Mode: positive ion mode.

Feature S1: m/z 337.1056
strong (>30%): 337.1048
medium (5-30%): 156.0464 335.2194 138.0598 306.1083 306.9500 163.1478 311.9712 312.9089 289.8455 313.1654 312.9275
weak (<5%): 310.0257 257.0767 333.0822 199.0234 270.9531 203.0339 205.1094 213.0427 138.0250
Ion formula probably C18H18NaO5+. A better scan would help confirm this. tR 1.1 min.

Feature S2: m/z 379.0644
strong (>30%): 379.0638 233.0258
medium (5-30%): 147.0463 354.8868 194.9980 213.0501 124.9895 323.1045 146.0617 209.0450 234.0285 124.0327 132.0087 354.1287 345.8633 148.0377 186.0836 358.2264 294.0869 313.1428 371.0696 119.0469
Ion formula probably C15H16NaO10+. A better scan would help confirm this. tR 1.1 min.

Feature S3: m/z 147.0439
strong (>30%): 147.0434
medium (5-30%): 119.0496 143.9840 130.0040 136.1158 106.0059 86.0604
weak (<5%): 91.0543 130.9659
The ion is C9H7O2+. tR 1.1 min.

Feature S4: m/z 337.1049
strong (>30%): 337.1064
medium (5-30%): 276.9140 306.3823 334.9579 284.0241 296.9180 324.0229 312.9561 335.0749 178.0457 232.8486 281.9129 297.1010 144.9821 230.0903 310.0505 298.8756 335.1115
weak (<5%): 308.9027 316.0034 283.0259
Ion formula probably C18H18NaO5+. A better scan would help confirm this. tR 1.1 min.

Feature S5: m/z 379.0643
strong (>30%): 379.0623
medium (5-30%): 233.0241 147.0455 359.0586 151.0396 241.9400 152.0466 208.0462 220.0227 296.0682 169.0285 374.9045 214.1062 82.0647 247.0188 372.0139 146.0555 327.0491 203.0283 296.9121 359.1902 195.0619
Ion formula probably C15H16NaO10+. A better scan would help confirm this. tR 1.1 min.

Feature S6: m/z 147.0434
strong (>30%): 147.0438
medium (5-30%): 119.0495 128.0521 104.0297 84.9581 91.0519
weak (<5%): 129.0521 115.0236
Ion formula probably C9H7O2+. tR 1.2 min.

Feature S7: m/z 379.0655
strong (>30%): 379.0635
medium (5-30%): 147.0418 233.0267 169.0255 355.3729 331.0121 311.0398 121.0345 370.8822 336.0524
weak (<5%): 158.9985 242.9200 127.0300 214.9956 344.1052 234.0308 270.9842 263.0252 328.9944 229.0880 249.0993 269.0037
Ion formula probably C15H16NaO10+. A better scan would help confirm this. tR 1.2 min.

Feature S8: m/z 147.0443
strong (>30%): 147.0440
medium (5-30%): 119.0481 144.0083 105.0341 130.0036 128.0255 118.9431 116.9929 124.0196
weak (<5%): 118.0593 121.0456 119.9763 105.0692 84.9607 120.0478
Ion formula probably C9H7O2+. tR 1.2 min.

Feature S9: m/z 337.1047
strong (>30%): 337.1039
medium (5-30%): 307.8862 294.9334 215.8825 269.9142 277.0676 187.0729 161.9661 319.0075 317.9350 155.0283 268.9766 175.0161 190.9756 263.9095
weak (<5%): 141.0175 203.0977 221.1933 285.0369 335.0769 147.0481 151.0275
Ion formula probably C18H18NaO5+. A better scan would help confirm this. tR 1.2 min.

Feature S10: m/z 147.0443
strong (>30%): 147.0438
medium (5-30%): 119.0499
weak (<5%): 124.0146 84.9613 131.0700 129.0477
Ion formula probably C9H7O2+. tR 1.2 min.
Peaks: 147.0438 precursor; 119.0499 C8H7O+

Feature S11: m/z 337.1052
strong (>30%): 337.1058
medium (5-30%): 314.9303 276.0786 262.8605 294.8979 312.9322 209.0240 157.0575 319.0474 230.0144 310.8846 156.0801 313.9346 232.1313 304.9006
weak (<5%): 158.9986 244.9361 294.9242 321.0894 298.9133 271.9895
Ion formula probably C18H18NaO5+. A better scan would help confirm this. tR 1.2 min.

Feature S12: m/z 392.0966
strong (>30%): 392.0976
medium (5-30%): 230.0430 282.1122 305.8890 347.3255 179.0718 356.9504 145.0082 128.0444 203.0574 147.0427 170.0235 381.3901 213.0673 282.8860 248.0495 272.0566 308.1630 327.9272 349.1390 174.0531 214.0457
C16H19NNaO9+; most likely C16H19NO9 as [M+Na]+. No structure assigned. A better scan would help confirm this. tR 1.2 min.
Candidates for C16H19NO9 [M+Na]+, with the chance of each: 12% O=C(O)CC1(OC2OC(CO)C(O)C(O)C2O)C(=O)Nc2ccccc21; 88% other
Peaks: 392.0976 precursor; 272.0566 C14H10NO5+; 230.0430 C10H9NNaO4+; 214.0457 C10H9NNaO3+

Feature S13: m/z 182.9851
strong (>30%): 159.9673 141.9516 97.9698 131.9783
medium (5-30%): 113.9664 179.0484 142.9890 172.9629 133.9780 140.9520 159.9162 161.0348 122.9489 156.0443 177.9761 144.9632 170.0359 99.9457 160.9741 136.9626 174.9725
Likely inorganic or metal-containing ion. A better scan would help confirm this. tR 1.2 min.

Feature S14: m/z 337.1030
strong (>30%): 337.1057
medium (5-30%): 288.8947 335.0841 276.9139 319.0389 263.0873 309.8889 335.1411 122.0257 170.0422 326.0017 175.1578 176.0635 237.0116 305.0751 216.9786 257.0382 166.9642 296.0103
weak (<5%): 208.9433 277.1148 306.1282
Ion formula probably C18H18NaO5+. This ion alone may not settle the call. tR 1.2 min.

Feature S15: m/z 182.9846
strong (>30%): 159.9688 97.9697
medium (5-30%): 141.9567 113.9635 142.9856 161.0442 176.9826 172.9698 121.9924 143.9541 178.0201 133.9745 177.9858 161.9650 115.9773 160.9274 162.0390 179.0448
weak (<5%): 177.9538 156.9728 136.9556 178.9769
Likely inorganic or metal-containing ion. A better scan would help confirm this. tR 1.2 min.

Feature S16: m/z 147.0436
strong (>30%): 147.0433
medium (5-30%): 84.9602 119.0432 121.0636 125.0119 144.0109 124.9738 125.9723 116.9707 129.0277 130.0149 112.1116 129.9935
Ion formula probably C9H7O2+. A better scan would help confirm this. tR 1.2 min.

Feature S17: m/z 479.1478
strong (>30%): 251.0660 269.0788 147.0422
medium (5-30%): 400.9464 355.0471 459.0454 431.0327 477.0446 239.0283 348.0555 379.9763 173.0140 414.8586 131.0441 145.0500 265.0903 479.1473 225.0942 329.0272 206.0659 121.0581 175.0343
Ion formula probably C28H24NaO6+. A better scan would help confirm this. tR 1.3 min.
Peaks: 479.1473 precursor; 251.0660 C14H12NaO3+; 147.0422 C7H8NaO2+; 145.0500 C6H9O4+

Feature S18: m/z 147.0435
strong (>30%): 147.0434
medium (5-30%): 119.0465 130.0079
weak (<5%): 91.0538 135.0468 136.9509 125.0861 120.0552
Ion formula probably C9H7O2+. A better scan would help confirm this. tR 1.3 min.

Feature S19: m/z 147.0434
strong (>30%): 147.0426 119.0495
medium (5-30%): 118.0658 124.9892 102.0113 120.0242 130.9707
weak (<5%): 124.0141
Ion formula probably C9H7O2+. tR 1.4 min.

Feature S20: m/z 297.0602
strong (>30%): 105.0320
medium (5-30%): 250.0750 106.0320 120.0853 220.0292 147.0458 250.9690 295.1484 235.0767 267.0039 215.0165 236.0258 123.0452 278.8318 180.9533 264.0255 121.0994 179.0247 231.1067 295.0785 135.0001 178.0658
Ion formula probably C13H13O8+. A better scan would help confirm this. Some main peaks are unassigned, so the spectrum may be mixed. tR 1.4 min.

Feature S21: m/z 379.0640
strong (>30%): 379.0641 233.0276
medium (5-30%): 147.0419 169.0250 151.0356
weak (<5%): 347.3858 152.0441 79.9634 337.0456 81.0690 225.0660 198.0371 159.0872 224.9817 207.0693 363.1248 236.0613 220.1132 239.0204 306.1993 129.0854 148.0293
C15H16NaO10+; most likely C15H16O10 as [M+Na]+. No structure assigned. A better scan would help confirm this. tR 1.4 min.
Candidates for C15H16O10 [M+Na]+, with the chance of each: 22% Coumaroyl + C6H9O8, O=C(C=Cc1ccc(O)cc1)OC(C(=O)O)C(O)C(O)C(O)C(=O)O; 78% other
Peaks: 379.0641 precursor; 169.0250 C9H6NaO2+; 151.0356 C6H8NaO3+; 147.0419 C7H8NaO2+; 81.0690 C6H9+

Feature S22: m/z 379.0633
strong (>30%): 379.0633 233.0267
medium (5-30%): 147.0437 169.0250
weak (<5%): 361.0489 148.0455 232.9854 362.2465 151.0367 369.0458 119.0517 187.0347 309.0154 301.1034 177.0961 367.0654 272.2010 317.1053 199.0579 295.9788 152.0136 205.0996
Tentatively Coumaroyl + C6H9O8, O=C(C=Cc1ccc(O)cc1)OC(C(=O)O)C(O)C(O)C(O)C(=O)O (C15H16O10, [M+Na]+). tR 1.4 min.
Candidates for C15H16O10 [M+Na]+, with the chance of each: 63% Coumaroyl + C6H9O8, O=C(C=Cc1ccc(O)cc1)OC(C(=O)O)C(O)C(O)C(O)C(=O)O; 37% other
Peaks: 379.0633 precursor; 199.0579 C7H12NaO5+; 187.0347 C9H8NaO3+; 169.0250 C9H6NaO2+; 151.0367 C6H8NaO3+; 147.0437 C9H7O2+

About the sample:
Source: Citrus sinensis
MS platform: maXis 4G
Preparation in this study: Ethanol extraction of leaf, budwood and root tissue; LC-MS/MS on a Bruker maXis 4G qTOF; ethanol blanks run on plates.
Disease rating: 5
Health: Sick
Strain: Hamlin scion
Setting: orchard grove
Genotype: rootstock Swingle
Extract: ethanol
Material: Roots
Title: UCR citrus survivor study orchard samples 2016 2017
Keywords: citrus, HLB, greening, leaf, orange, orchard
